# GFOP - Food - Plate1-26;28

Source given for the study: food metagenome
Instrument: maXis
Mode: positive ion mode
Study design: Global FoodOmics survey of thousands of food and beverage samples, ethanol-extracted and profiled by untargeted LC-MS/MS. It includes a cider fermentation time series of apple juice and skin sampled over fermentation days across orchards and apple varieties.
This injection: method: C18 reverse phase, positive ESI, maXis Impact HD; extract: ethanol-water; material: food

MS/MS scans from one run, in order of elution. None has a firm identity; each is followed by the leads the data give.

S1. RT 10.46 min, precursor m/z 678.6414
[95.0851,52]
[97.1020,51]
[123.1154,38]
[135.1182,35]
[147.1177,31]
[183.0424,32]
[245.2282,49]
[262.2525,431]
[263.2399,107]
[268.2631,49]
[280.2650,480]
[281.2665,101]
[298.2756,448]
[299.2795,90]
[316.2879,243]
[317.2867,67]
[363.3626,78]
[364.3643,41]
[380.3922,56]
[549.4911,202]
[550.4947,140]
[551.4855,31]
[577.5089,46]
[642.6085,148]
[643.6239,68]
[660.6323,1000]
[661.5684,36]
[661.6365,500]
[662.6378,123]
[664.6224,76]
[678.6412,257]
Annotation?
Likely formula C43H83NO4 ([M+H]+, ion C43H84NO4+).
Peak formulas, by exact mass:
- m/z 678.6412 precursor
- m/z 664.6224 C42H82NO4+ (CH2 lost)
- m/z 660.6323 C43H82NO3+ (H2O lost)
- m/z 549.4911 C35H65O4+ (C8H19N lost)
- m/z 363.3626 C25H47O+
- m/z 298.2756 C18H36NO2+
- m/z 280.2650 C18H34NO+
- m/z 268.2631 C17H34NO+
- m/z 262.2525 C18H32N+
- m/z 97.1020 C7H13+
- m/z 95.0851 C7H11+

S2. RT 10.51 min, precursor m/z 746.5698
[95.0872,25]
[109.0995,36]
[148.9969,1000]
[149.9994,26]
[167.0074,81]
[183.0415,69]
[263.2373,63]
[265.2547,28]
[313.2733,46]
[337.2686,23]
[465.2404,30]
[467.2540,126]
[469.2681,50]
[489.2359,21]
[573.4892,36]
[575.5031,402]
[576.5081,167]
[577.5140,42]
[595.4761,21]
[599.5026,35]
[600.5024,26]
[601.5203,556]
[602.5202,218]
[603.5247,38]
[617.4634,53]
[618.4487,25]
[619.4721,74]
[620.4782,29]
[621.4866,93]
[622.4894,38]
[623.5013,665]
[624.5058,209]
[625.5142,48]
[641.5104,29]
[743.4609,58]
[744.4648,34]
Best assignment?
Composition C41H81NO8P+; not identified further. This scan alone may not settle the call.
Peak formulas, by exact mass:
- m/z 625.5142 C34H74O7P+ (C7H7NO lost)
- m/z 623.5013 C34H72O7P+ (C7H9NO lost)
- m/z 621.4866 C34H70O7P+ (C7H11NO lost)
- m/z 619.4721 C34H68O7P+ (C7H13NO lost)
- m/z 601.5203 C39H69O4+ (C2H12NO4P lost)
- m/z 575.5031 C37H67O4+ (C4H14NO4P lost)
- m/z 313.2733 C19H37O3+
- m/z 263.2373 C18H31O+

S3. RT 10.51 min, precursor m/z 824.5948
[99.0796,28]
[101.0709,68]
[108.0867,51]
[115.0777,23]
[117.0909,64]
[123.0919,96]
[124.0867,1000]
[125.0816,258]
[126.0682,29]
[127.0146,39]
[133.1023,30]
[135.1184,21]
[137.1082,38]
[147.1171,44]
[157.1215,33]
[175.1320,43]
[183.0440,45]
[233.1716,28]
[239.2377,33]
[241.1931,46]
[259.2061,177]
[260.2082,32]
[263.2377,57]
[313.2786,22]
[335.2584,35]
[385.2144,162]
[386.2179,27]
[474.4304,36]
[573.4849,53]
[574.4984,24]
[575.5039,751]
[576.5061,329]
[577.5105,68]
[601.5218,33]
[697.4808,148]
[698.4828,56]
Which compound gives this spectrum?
Low-mass fragments fit 125.0816 C5H9N4+, 123.0919 C7H11N2+, 101.0709 C4H9N2O+.

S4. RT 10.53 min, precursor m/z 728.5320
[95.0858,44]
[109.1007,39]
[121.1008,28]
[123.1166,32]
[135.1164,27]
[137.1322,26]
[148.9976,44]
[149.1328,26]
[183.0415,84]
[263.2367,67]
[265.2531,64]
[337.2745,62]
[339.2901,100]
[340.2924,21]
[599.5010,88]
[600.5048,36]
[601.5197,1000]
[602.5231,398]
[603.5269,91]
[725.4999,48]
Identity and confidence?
Tentative composition C41H76O8P+. What was isolated is the M+1 isotope of that ion.

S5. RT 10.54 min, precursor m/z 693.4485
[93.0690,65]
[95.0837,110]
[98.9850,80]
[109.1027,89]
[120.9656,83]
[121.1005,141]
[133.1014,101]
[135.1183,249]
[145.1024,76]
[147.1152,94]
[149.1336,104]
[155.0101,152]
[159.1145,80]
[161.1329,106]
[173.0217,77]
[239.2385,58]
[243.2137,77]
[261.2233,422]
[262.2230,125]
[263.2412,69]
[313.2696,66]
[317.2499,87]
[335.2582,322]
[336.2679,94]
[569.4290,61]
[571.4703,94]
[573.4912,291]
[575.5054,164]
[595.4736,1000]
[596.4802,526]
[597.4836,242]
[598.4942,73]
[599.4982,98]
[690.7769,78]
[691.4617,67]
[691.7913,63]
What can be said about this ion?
Probably PA 36:6, C39H65O8P, as [M+H]+.
Peak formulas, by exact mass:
- m/z 596.4802 C39H64O4+•
- m/z 595.4736 C39H63O4+ (H3PO4 lost)
- m/z 573.4912 C37H65O4+ (C2HO4P lost)
- m/z 571.4703 C37H63O4+ (C2H3O4P lost)
- m/z 569.4290 C33H62O5P+ (C6H4O3 lost)
- m/z 335.2582 C21H35O3+
- m/z 173.0217 C3H10O6P+
- m/z 161.1329 C12H17+
- m/z 155.0101 C3H8O5P+
- m/z 133.1014 C10H13+
- m/z 121.1005 C9H13+
- m/z 98.9850 H4O4P+
- m/z 93.0690 C7H9+

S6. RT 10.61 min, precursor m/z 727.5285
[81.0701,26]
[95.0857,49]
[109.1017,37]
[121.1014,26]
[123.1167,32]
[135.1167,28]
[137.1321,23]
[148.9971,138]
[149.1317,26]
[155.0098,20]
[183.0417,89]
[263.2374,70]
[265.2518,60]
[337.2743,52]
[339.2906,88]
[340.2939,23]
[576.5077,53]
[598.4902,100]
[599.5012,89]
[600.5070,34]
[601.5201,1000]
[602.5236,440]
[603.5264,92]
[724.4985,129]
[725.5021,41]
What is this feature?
[M+H]+ of C41H75O8P; a weak lead is CCCCCC=CCC=CCCCCCCCC(=O)OC(COC(=O)CCCCCCCC=CCCCCCCCC)COP(=O)(O)OCC or something close to it.
Peak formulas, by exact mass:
- m/z 601.5201 C39H69O4+ (C2H7O4P lost)
- m/z 599.5012 C39H67O4+ (C2H9O4P lost)
- m/z 339.2906 C21H39O3+
- m/z 337.2743 C21H37O3+
- m/z 265.2518 C18H33O+
- m/z 263.2374 C18H31O+
- m/z 95.0857 C7H11+
Structure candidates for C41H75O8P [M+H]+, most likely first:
- CCCCCC=CCC=CCCCCCCCC(=O)OC(COC(=O)CCCCCCCC=CCCCCCCCC)COP(=O)(O)OCC (0.61)
- CCCCCC=CCC=CCCCCCCCCCC(=O)OC(COC(=O)CCCCCCCC=CCCCCCC)COP(=O)(O)OCC (0.04)
- other (0.35)

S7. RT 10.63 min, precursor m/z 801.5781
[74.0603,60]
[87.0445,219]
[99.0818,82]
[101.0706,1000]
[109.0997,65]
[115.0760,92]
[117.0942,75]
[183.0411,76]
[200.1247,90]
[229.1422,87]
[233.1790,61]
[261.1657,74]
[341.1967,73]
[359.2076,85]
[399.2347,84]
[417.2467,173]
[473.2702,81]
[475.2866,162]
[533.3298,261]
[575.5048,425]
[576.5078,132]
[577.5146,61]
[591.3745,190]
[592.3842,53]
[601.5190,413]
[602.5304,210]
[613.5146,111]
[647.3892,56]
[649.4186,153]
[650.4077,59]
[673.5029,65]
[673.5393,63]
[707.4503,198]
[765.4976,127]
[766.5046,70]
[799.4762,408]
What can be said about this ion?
Low-mass fragments fit 115.0760 C6H11O2+, 101.0706 C4H9N2O+, 87.0445 C4H7O2+, 74.0603 C3H8NO+.

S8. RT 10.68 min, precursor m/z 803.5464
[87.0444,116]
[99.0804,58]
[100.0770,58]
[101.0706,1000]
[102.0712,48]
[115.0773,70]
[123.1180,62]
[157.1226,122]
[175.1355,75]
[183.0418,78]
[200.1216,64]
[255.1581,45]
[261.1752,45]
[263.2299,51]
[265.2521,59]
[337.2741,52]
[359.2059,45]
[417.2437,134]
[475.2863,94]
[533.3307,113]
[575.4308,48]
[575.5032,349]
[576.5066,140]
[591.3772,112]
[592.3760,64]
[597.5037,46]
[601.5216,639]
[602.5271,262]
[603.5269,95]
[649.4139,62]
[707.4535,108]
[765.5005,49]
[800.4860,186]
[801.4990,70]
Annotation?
Low-mass fragments fit 157.1226 C9H17O2+, 101.0706 C4H9N2O+, 87.0444 C4H7O2+.

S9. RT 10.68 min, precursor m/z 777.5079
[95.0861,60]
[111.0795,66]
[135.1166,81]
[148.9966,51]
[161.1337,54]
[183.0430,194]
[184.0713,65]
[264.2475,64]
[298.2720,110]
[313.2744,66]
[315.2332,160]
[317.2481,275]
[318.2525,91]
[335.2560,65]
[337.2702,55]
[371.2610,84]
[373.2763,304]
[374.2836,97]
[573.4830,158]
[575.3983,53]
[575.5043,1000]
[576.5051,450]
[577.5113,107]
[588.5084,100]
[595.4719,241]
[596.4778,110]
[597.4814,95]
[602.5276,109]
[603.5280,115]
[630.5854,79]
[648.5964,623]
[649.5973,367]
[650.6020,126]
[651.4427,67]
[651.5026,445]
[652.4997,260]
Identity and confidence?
Tentative composition C44H74O9P+.
Peak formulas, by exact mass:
- m/z 652.4997 C42H69O3P+•
- m/z 602.5276 C39H70O4+•
- m/z 575.5043 C37H67O4+
- m/z 335.2560 C21H35O3+
- m/z 317.2481 C21H33O2+
- m/z 315.2332 C21H31O2+
- m/z 313.2744 C19H37O3+
- m/z 135.1166 C10H15+
- m/z 111.0795 C7H11O+
- m/z 95.0861 C7H11+

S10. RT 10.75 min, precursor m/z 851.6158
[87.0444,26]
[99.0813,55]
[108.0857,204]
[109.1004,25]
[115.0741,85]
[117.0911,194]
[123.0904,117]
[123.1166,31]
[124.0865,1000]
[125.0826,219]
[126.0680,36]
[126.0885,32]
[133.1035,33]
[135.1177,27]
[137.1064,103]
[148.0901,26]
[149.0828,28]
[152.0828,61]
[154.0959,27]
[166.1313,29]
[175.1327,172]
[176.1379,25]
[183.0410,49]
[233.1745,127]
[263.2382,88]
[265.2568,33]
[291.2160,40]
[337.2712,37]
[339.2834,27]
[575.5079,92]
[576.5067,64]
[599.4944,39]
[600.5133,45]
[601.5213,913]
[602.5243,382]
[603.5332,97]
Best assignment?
Low-mass fragments fit 124.0865 C6H10N3+, 99.0813 C6H11O+.

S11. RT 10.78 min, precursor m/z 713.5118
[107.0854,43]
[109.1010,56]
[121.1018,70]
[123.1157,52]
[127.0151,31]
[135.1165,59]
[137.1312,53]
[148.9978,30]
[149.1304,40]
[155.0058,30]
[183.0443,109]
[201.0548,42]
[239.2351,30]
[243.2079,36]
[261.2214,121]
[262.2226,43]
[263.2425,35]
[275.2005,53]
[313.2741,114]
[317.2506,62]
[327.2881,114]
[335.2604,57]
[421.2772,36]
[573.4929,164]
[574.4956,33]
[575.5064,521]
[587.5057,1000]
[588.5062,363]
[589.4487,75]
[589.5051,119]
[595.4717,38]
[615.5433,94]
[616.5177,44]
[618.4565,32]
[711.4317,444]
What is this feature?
Likely formula C40H73O8P ([M+H]+, ion C40H74O8P+). Class: Glycerophospholipids. This scan alone may not settle the call.
Peak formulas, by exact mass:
- m/z 587.5057 C38H67O4+ (C2H7O4P lost)
- m/z 575.5064 C37H67O4+ (C3H7O4P lost)
- m/z 327.2881 C20H39O3+
- m/z 313.2741 C19H37O3+
- m/z 275.2005 C18H27O2+
- m/z 261.2214 C18H29O+
- m/z 201.0548 C12H9O3+
- m/z 135.1165 C10H15+
- m/z 123.1157 C9H15+
- m/z 121.1018 C9H13+
- m/z 109.1010 C8H13+
- m/z 107.0854 C8H11+
Structure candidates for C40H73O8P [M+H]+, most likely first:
- CCC=CCC=CCC=CCCCCCCCC(=O)OC(COC(=O)CCCCCCCCCCCCCCCC)COP(=O)(O)OCC (0.43)
- CCC=CCC=CCC=CCCCCCCCC(=O)OCC(COP(=O)(O)OCC)OC(=O)CCCCCCCCCCCCCCCC (in silico) (0.03)
- other (0.54)

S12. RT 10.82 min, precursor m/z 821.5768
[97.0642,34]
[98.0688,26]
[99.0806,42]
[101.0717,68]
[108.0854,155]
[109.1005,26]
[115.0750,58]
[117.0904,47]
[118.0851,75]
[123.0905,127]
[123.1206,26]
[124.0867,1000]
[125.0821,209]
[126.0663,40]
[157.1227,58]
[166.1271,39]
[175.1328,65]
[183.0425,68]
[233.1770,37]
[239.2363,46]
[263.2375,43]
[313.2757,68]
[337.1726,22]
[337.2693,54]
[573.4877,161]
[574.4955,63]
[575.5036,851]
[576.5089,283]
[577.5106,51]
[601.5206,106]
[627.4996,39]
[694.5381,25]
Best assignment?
Tentative composition C44H83N2NaO8P+. This ion alone may not settle the call.
Peak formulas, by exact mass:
- m/z 263.2375 C18H31O+
- m/z 239.2363 C16H31O+
- m/z 175.1328 C9H19O3+
- m/z 157.1227 C9H17O2+
- m/z 117.0904 C6H13O2+
- m/z 115.0750 C6H11O2+
- m/z 101.0717 C4H9N2O+
- m/z 99.0806 C6H11O+

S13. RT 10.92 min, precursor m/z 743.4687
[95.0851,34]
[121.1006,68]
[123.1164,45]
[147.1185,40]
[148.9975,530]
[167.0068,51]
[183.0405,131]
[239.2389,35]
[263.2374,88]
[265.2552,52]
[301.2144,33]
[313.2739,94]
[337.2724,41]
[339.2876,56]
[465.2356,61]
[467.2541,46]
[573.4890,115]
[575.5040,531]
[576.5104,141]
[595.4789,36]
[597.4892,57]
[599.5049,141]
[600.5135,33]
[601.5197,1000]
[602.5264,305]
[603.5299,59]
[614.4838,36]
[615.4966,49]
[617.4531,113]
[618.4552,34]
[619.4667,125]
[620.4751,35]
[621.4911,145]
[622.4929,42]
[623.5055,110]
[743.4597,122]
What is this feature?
Likely formula C41H69O8P ([M+Na]+, ion C41H69NaO8P+). Class: Glycerophospholipids.
Peak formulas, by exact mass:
- m/z 743.4597 precursor
- m/z 619.4667 C39H64NaO4+ (C2H5O4P lost)
- m/z 601.5197 C39H69O4+ (C2NaO4P lost)
- m/z 465.2356 C23H39NaO6P+
- m/z 313.2739 C19H37O3+
- m/z 263.2374 C18H31O+
- m/z 167.0068 C2H9NaO5P+
- m/z 148.9975 C2H7NaO4P+
- m/z 123.1164 C9H15+
- m/z 121.1006 C9H13+
Structure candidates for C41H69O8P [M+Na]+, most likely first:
- CCC=CCC=CCC=CCCCCCCCC(=O)OCC(COP(=O)(O)OCC)OC(=O)CCCCCCCC=CCC=CCC=CCC (0.18)
- CCC=CCC=CCC=CCCCCCCCCCC(=O)OC(COC(=O)CCCCCC=CCC=CCC=CCC)COP(=O)(O)OCC (0.15)
- other (0.67)

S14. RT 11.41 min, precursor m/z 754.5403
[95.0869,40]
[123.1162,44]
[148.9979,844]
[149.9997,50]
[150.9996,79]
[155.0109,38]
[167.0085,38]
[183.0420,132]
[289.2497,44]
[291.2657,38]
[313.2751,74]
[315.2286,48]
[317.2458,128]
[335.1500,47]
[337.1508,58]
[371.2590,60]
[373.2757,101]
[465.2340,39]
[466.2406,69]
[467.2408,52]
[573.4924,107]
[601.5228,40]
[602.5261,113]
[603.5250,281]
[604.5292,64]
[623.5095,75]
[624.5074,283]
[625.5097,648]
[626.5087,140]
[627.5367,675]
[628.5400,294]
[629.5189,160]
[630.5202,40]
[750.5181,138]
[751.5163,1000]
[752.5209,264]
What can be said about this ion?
Composition C42H77NO8P+; not identified further. This scan alone may not settle the call.

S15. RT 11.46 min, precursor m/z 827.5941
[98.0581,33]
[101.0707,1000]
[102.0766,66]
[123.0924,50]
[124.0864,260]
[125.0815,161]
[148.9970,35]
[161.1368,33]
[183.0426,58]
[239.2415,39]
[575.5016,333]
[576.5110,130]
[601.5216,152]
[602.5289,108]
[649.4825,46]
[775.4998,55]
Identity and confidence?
Low-mass fragments fit 125.0815 C5H9N4+, 124.0864 C6H10N3+, 123.0924 C7H11N2+, 101.0707 C4H9N2O+.
